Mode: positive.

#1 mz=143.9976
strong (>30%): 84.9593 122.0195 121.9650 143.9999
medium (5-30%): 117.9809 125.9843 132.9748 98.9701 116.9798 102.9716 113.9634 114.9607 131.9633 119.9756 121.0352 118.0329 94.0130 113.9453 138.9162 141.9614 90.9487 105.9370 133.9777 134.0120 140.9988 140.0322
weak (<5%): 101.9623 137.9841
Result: Reads as inorganic or metal-containing ion. RT = 888 s

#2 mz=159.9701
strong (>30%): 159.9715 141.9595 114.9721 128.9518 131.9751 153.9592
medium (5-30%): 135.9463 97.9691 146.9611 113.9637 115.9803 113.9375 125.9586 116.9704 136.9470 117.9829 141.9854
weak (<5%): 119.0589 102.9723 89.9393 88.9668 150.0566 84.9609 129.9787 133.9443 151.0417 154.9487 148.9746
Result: Reads as inorganic or metal-containing ion. RT = 889 s

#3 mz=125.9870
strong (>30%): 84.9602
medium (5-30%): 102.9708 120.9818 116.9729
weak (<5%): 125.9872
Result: Reads as calcium adduct ion (CaC3H4NO2+). RT = 889 s

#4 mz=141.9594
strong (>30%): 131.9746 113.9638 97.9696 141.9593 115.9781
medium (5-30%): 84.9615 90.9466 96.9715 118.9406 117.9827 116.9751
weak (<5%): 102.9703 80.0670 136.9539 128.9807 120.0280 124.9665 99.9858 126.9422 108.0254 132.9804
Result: Reads as inorganic or metal-containing ion. RT = 890 s

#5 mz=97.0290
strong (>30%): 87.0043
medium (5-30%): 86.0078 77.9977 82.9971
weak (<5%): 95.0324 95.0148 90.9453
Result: Best ion formula, uncertain: C5H5O2+. A better scan would help confirm this. Much of the strong signal is not assigned to this ion. RT = 890 s

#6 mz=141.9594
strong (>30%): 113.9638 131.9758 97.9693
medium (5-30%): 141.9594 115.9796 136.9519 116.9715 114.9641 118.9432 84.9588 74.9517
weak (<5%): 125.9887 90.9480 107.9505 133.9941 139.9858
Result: Reads as inorganic or metal-containing ion. RT = 891 s

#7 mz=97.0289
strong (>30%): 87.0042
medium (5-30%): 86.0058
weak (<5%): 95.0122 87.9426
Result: Best ion formula, uncertain: C5H5O2+. A better scan would help confirm this. Much of the strong signal is not assigned to this ion. RT = 891 s

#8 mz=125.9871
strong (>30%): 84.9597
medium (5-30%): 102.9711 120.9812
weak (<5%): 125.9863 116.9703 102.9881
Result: Reads as calcium adduct ion (CaC3H4NO2+). RT = 891 s

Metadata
Organism or sample type: Citrus sinensis
Acquired on: maXis 4G
Preparation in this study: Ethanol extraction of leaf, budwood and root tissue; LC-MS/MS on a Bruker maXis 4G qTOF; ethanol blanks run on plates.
This injection: extract: ethanol; material: Leaf; disease rating: 1; genotype: rootstock Swingle; strain: Hamlin scion; health: Survivor; setting: orchard grove
Dataset: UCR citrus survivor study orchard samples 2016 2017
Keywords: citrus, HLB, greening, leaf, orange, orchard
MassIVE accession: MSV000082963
